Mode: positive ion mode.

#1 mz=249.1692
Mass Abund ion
85.0653 150 C5H9O+
87.0445 390 C4H7O2+
89.0602 204 C4H9O2+
100.1124 77
103.0757 999 C5H11O2+
104.0789 65
123.0917 56
129.0910 105 C7H13O2+
133.0859 52
147.1014 52 C7H15O3+
149.0707 43
175.0503 42
Assignment: Ion C12H25O5+, likely [M+H]+ of C12H24O5; structure open. Retention time: 171 s.

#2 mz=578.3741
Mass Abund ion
87.0445 100 C4H7O2+
89.0602 967 C4H9O2+
90.0634 36
103.0757 999 C5H11O2+ from *CCOCCOC
104.0789 55
117.0912 47 C6H13O2+
131.0703 41 C6H11O3+
133.0859 634
134.0891 39
147.1014 361 C7H15O3+ from *CCOCCOCCOC
163.0277 55
177.1119 164 C8H17O4+
193.0968 88
300.0862 211
561.3477 48 C25H53O13+ (NH3 lost)
Assignment: Likely COCCOCCOCCOCCOCCOCCOCCOCCOCCOCCOCCOCCO (C25H52O13, [M+NH4]+). Retention time: 170 s.
Structure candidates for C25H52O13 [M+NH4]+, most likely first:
  COCCOCCOCCOCCOCCOCCOCCOCCOCCOCCOCCOCCO 70%
  not listed 30%

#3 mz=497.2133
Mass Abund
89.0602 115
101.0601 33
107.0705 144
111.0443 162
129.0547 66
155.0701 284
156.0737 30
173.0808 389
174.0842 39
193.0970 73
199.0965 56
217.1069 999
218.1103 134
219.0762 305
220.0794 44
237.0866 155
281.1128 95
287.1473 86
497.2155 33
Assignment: Reads as magnesium adduct ion (MgC17H37N4O9S+). This scan alone may not settle the call. Retention time: 169 s.

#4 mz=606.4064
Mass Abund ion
87.0445 97 C4H7O2+
89.0602 857 C4H9O2+
90.0635 50
103.0757 999 C5H11O2+
104.0790 54
117.0913 46 C6H13O2+
131.0703 45 C6H11O3+
133.0859 756
134.0891 47
147.1014 456 C7H15O3+
175.0968 31
177.1120 208 C8H17O4+
191.1279 33
221.1379 39
561.3482 109 C25H53O13+ (C2H7N lost)
562.3483 33
606.4050 321 C27H60NO13+ precursor
Assignment: Ion C27H60NO13+, likely [M+NH4]+ of C27H56O13; structure open. Retention time: 171 s.
Structure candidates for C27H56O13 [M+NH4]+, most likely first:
  CCOCCOCCOCCOCCOCCOCCOCCOCCOCCOCCOCCOCCOC 40%
  CCCOCCOCCOCCOCCOCCOCCOCCOCCOCCOCCOCCOCCO 6%
  not listed 54%

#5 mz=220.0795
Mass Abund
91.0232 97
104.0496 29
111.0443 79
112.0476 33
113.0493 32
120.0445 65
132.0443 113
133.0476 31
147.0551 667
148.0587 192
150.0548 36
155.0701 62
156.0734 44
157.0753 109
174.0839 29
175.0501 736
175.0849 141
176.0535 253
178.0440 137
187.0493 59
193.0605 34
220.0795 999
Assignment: The ion is C11H11N2O3+. What was isolated is the M+1 isotope of that ion. Retention time: 169 s.

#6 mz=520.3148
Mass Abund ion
77.0059 31
89.0601 31
95.0163 127 C2H7O2S+
103.0757 999 C5H11O2+
104.0789 60
121.0316 49 C4H9O2S+
135.0471 45 C5H11O2S+
147.0470 374 C6H11O2S+
147.1014 283 C7H15O3+
165.0577 49 C6H13O3S+
179.0733 45 C7H15O3S+
191.0732 183
235.0993 88
Assignment: Best ion formula, uncertain: C22H50NO10S+. Retention time: 173 s.

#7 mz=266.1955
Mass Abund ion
75.1003 53
85.0653 107 C5H9O+
87.0445 249 C4H7O2+
89.0601 144 C4H9O2+
103.0756 999 C5H11O2+
104.0789 65
129.0910 157 C7H13O2+
133.0859 77
147.1014 153 C7H15O3+
173.1170 33
193.0969 211
229.0380 41
249.1687 66 C12H25O5+ (NH3 lost)
Assignment: Best ion formula, uncertain: C12H28NO5+. Retention time: 170 s.
Structure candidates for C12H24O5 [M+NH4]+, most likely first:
  3-[2-[2-[2-(2-methoxyethoxy)ethoxy]ethoxy]ethoxy]prop-1-ene, C=CCOCCOCCOCCOCCOC 28%
  not listed 72%

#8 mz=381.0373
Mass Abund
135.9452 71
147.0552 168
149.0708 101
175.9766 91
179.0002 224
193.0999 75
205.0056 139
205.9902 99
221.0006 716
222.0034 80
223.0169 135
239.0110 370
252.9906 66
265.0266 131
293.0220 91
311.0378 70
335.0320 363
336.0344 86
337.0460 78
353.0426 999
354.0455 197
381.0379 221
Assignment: Likely metal adduct ion. Retention time: 172 s.

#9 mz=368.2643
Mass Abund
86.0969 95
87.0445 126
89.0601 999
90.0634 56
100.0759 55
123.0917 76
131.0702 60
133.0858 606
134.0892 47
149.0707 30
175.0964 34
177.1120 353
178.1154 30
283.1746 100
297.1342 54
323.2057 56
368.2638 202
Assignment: By mass alone: 89.0601 C4H9O2+, 87.0445 C4H7O2+, 86.0969 C5H12N+. Possible markers: 89.0601 (polyethylene glycol unit). Formula candidates: C17H38NO7+ (score 0.40, explains 74%). Retention time: 174 s.

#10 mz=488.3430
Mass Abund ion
87.0445 48 C4H7O2+
89.0601 332 C4H9O2+
103.0757 999 C5H11O2+
104.0790 52
133.0859 259
147.1014 470 C7H15O3+
148.1045 30
149.0708 62
177.1121 81 C8H17O4+
193.0970 263
341.2166 70 C15H33O8+
473.2955 30
488.3427 542 C22H50NO10+ precursor
Assignment: Best ion formula, uncertain: C22H50NO10+. This scan alone may not settle the call. Retention time: 174 s.

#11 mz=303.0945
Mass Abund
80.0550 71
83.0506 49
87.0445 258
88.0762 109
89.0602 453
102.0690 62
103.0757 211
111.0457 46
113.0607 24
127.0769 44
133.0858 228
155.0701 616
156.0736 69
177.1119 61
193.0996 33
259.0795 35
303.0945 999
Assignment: By mass alone: 89.0602 C4H9O2+, 88.0762 C4H10NO+, 87.0445 C4H7O2+. Possible markers: 89.0602 (polyethylene glycol unit). Formula candidates: C10H15N4O7+ (score 0.20, explains 88%). Retention time: 173 s.

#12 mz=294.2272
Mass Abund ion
83.0869 104 C6H11+
85.0659 32 C5H9O+
87.0446 363 C4H7O2+
89.0602 255 C4H9O2+
99.0456 85 C5H7O2+
103.0757 456 C5H11O2+
129.0926 96 C7H13O2+
133.0877 216
147.1035 99 C7H15O3+
155.0713 23
163.0502 296
173.0809 160
177.0683 304
189.0322 94
195.0768 122
207.0766 178
213.0880 36
217.1090 30
239.1520 24
249.1734 32 C12H25O5+ (C2H7N lost)
265.1700 64
294.2272 999 C14H32NO5+ precursor
Assignment: Ion C14H32NO5+, likely [M+NH4]+ of C14H28O5; structure open. This scan alone may not settle the call. Retention time: 170 s.

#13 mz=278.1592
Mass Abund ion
83.0496 30
89.0602 51 C4H9O2+
111.0443 90 C6H7O2+
149.0232 36
155.0701 636
156.0735 70
173.0807 383
174.0423 54
174.0842 39
217.1068 76 C10H17O5+ (C2H7NO lost)
239.0884 57
261.1329 999 C12H21O6+ (NH3 lost)
262.1364 162
Assignment: Tentatively 1,4,7,10-tetraoxacyclohexadecane-11,16-dione, O=C1CCCCC(=O)OCCOCCOCCO1 (C12H20O6, [M+NH4]+). Retention time: 172 s.
Structure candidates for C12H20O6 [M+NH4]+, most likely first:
  1,4,7,10-tetraoxacyclohexadecane-11,16-dione, O=C1CCCCC(=O)OCCOCCOCCO1 61%
  not listed 39%

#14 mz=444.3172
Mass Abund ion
87.0446 74 C4H7O2+
89.0602 521 C4H9O2+
103.0757 616 C5H11O2+
117.0561 44 C5H9O3+
123.0917 158
133.0860 416
147.1014 315 C7H15O3+
149.0708 289
150.0912 162 C9H12NO+
166.0996 48
177.1120 135 C8H17O4+
182.1902 999 C12H24N+
192.0795 43
193.1002 178 C15H13+
212.2040 67 C13H26NO+
232.1694 983 C15H22NO+
233.1725 347
255.1344 60
297.1967 39
371.2339 46
429.2689 101
444.3175 175 C20H46NO9+ precursor
Assignment: Best ion formula, uncertain: C20H46NO9+. This spectrum alone may not be enough to confirm it. Retention time: 169 s.

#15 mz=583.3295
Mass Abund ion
303.0946 203 C9H19O11+
304.0978 38
583.3295 999 C25H52NaO13+ precursor
Assignment: Tentatively COCCOCCOCCOCCOCCOCCOCCOCCOCCOCCOCCOCCO (C25H52O13, [M+Na]+). This ion alone may not settle the call. Retention time: 171 s.

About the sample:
Organism or sample type: Homo sapiens
Instrument: Q Exactive
Study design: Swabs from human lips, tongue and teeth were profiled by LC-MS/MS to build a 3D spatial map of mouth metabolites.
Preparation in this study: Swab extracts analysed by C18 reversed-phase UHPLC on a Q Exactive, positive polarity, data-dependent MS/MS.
Material: mouth swab
Method: C18 RP-UHPLC, Q Exactive, positive mode
Study: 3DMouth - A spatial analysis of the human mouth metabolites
Keywords: Human, Swab, Mouth, Teeth
